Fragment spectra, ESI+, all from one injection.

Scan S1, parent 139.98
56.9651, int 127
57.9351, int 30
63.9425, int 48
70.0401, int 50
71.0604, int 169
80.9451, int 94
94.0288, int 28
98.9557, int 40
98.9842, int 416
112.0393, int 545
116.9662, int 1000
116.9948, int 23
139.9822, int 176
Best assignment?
Reads as inorganic or metal-containing ion. RT = 2290 s

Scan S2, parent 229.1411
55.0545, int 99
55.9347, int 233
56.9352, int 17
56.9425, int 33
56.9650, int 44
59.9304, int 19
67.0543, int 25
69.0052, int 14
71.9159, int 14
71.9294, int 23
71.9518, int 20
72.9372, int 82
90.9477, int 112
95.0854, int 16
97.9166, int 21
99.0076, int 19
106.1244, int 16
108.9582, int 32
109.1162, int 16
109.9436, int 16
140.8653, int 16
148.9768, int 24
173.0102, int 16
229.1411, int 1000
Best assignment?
No formula scored well. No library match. RT = 2285 s

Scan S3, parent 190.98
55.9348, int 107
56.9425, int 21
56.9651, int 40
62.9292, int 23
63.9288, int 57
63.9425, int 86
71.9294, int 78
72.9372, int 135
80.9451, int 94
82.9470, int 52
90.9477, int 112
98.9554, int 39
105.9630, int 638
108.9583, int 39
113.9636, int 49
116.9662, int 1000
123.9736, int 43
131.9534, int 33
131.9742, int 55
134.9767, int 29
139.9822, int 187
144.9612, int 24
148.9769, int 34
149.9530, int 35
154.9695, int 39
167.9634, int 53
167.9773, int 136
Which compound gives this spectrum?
Reads as inorganic or metal-containing ion. RT = 2315 s

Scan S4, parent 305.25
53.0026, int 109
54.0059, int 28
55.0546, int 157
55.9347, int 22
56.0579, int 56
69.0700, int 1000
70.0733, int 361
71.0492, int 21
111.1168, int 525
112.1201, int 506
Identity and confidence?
Fragments with one fitting formula: 69.0700 C5H9+, 55.0546 C4H7+. No formula scored well. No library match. RT = 2283 s

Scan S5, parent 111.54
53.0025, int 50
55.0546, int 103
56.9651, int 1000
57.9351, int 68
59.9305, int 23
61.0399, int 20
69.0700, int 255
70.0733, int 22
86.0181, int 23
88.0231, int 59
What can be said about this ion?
No formula scored well. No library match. RT = 2291 s

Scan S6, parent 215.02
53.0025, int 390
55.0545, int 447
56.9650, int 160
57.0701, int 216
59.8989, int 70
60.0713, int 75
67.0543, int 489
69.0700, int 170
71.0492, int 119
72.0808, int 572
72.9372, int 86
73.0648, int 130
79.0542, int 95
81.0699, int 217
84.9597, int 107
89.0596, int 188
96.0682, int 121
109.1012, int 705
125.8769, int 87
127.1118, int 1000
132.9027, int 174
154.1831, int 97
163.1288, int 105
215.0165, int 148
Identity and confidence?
Fragments with one fitting formula: 89.0596 C4H9O2+, 79.0542 C6H7+, 73.0648 C4H9O+, 71.0492 C4H7O+, 67.0543 C5H7+, 55.0545 C4H7+. No formula scored well. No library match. RT = 2313 s

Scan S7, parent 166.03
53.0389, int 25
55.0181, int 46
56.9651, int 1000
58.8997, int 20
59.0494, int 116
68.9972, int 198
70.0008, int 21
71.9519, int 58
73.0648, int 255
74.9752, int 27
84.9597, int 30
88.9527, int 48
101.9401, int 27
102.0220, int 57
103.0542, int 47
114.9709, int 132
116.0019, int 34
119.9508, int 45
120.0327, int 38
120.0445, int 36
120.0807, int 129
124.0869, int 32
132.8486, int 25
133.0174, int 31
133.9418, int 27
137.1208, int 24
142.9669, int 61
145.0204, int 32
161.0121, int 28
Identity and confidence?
Reads as calcium adduct ion (CaC7H10O2+). RT = 2289 s

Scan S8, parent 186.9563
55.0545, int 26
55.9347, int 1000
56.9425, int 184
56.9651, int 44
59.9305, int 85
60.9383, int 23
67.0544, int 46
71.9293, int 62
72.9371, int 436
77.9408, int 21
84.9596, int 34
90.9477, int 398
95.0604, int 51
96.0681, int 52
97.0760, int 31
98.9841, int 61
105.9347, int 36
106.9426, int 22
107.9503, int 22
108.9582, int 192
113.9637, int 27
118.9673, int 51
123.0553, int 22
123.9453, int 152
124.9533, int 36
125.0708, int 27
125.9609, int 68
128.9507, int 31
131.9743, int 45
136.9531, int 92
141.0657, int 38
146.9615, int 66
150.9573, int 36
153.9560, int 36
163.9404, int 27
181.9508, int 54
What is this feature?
Reads as inorganic or metal-containing ion. RT = 2309 s

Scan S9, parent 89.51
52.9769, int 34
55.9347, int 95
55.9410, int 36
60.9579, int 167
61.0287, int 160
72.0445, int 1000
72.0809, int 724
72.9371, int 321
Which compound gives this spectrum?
No formula scored well. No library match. RT = 2298 s

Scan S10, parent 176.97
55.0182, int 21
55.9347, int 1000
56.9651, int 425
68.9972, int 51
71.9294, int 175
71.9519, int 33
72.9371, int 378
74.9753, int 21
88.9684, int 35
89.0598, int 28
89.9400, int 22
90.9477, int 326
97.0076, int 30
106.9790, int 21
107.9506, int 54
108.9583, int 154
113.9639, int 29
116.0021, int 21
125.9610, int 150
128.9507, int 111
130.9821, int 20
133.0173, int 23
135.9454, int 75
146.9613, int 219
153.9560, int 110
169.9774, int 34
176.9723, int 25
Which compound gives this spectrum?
Reads as inorganic or metal-containing ion. RT = 2279 s

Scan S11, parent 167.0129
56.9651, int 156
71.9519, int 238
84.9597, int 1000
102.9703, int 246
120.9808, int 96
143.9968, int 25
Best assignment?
Reads as calcium adduct ion (CaC5H7N2O2+). RT = 2279 s

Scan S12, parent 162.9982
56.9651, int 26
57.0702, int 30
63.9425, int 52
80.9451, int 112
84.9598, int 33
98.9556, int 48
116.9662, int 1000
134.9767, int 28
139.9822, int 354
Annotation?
Reads as inorganic or metal-containing ion. RT = 2277 s

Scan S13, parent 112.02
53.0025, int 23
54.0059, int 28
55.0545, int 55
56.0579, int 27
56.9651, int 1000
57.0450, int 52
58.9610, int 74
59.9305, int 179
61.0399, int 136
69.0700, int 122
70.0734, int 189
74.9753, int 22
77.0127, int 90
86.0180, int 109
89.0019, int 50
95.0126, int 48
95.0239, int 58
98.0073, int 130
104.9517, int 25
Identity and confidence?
No formula scored well. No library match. RT = 2280 s

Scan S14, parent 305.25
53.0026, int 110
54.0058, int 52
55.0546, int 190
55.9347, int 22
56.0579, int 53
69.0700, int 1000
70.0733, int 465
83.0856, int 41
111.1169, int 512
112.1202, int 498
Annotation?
Fragments with one fitting formula: 69.0700 C5H9+, 55.0546 C4H7+. No formula scored well. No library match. RT = 2314 s

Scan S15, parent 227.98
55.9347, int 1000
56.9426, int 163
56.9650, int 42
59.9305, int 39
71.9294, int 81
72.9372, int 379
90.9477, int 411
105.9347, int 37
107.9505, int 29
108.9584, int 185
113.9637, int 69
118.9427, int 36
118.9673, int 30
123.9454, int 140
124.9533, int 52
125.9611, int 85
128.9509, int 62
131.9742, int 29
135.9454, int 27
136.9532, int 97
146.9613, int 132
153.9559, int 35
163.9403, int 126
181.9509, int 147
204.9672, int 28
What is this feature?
Reads as inorganic or metal-containing ion. RT = 2283 s

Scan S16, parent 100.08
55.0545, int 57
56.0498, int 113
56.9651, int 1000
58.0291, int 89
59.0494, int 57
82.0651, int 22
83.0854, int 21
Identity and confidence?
No formula scored well. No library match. RT = 2296 s

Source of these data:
Mass spectrometer: Q Exactive
Run details: run type: standard; method: MS/MS fragmentation, positive mode; material: metabolite standard mixture 2 (amino acids, organic acids, sugars, lactones, carnitine, choline)
Project: Glasgow Polyomics Metabolite Standards (mainly amino acid, sugar, nucleotide, and TCA cycle metabolism) measured with pHILIC and HILIC gradients
